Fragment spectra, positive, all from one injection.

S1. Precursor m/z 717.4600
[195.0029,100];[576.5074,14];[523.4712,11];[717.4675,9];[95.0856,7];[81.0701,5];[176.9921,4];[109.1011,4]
Tentative formulas, best first: C36H72NaO8P2+, score 0.24. By mass alone: 95.0856 C7H11+. It comes off at 7.7 min.

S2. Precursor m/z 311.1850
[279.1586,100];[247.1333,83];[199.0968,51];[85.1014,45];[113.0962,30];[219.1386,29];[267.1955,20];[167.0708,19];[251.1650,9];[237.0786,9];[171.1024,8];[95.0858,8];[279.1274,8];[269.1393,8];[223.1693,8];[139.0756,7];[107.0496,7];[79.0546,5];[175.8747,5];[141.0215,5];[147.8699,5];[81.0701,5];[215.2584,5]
Tentative composition C17H27O5+. Another ion of the same compound would help confirm this. It comes off at 5.2 min.
Peak assignments: m/z 79.0546 C6H7+ | m/z 81.0701 C6H9+ | m/z 85.1014 C6H13+ | m/z 95.0858 C7H11+ | m/z 107.0496 C7H7O+ | m/z 113.0962 C7H13O+ | m/z 139.0756 C8H11O2+ | m/z 167.0708 C9H11O3+ | m/z 171.1024 C9H15O3+ | m/z 199.0968 C10H15O4+ | m/z 219.1386 C14H19O2+ loss of C3H8O3 | m/z 223.1693 C14H23O2+ loss of C3H4O3 | m/z 247.1333 C15H19O3+ loss of C2H8O2 | m/z 251.1650 C15H23O3+ loss of C2H4O2 | m/z 267.1955 C16H27O3+ loss of CO2 | m/z 269.1393 C14H21O5+ loss of C3H6 | m/z 279.1586 C16H23O4+ loss of CH4O

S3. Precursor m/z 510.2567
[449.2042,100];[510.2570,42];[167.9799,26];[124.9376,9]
Tentative formulas, best first: C21H41N3O9P+, score 0.24. It comes off at 5.1 min.

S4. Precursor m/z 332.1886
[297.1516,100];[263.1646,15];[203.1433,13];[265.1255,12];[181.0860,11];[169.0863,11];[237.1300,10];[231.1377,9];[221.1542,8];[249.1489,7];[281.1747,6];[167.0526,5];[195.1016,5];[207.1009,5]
Tentative composition C16H30NO4S+. It comes off at 4.1 min.
Peak assignments: m/z 167.0526 C9H11OS+ | m/z 169.0863 C9H13O3+ | m/z 181.0860 C10H13O3+ | m/z 195.1016 C11H15O3+ | m/z 203.1433 C14H19O+ | m/z 221.1542 C14H21O2+ | m/z 231.1377 C15H19O2+ | m/z 237.1300 C14H21OS+ loss of C2H9NO3 | m/z 249.1489 C15H21O3+ loss of CH9NOS | m/z 263.1646 C16H23O3+ loss of H7NOS | m/z 265.1255 C15H21O2S+ loss of CH9NO2 | m/z 281.1747 C16H25O4+ loss of H5NS | m/z 297.1516 C16H25O3S+ loss of H2O + NH3

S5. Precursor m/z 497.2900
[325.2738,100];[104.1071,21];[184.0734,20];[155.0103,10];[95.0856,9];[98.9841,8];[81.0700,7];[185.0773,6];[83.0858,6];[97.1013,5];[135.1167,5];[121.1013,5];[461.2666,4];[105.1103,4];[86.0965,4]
A weak lead: LPG 17:1, C23H45O9P, [M+H]+. It comes off at 5.1 min.
Peak assignments: m/z 81.0700 C6H9+ | m/z 83.0858 C6H11+ | m/z 95.0856 C7H11+ | m/z 97.1013 C7H13+ | m/z 98.9841 H4O4P+ | m/z 121.1013 C9H13+ | m/z 135.1167 C10H15+ | m/z 155.0103 C3H8O5P+ | m/z 184.0734 C9H12O4+• | m/z 325.2738 C20H37O3+ | m/z 461.2666 C23H42O7P+ loss of 2 H2O

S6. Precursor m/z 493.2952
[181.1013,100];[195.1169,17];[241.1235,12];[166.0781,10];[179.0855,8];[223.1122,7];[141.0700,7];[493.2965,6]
Tentative composition C31H41O5+. It comes off at 5.5 min.
Peak assignments: m/z 141.0700 C11H9+ | m/z 179.0855 C14H11+ | m/z 181.1013 C14H13+ | m/z 195.1169 C15H15+ | m/z 223.1122 C16H15O+ | m/z 241.1235 C16H17O2+ | m/z 493.2965 C31H41O5+ precursor

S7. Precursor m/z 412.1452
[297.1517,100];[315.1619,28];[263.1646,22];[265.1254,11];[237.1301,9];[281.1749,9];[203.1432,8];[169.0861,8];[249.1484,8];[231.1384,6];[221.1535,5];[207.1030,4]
Tentative formulas, best first: C19H27ClN3O3S+, score 0.10. It comes off at 4.1 min.

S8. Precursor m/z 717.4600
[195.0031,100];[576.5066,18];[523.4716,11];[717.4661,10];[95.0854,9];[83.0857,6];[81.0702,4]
Tentative formulas, best first: C36H72NaO8P2+, score 0.21. By mass alone: 95.0854 C7H11+, 83.0857 C6H11+. It comes off at 5.8 min.

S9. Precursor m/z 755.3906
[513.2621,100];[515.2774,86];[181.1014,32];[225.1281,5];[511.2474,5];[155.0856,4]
Tentative formulas, best first: C47H56NaO7+, score 0.16. It comes off at 5.7 min.

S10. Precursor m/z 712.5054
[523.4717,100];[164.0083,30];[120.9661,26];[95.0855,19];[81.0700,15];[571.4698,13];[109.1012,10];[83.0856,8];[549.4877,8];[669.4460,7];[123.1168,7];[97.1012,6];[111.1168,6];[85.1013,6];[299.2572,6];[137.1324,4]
By mass alone: 123.1168 C9H15+, 111.1168 C8H15+, 109.1012 C8H13+, 97.1012 C7H13+, 95.0855 C7H11+, 85.1013 C6H13+, 83.0856 C6H11+, 81.0700 C6H9+. It comes off at 7.7 min.

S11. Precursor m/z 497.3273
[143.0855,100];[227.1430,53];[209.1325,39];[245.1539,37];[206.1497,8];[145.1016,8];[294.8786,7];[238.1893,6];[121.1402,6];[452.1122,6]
Tentative formulas, best first: C31H45O5+, score 0.45. By mass alone: 145.1016 C11H13+, 143.0855 C11H11+. It comes off at 5.6 min.

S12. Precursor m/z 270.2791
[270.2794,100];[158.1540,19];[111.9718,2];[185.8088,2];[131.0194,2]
Likely formula C17H35NO ([M+H]+, ion C17H36NO+). It comes off at 5.7 min.
Peak assignments: m/z 158.1540 C9H20NO+ | m/z 270.2794 C17H36NO+ precursor

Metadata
Organisms in the study include: Pseudomonas, Bacillus
Instrument: Q Exactive
This injection: medium: LB; time: 24 hours
Title: Pseud Bac timecourse
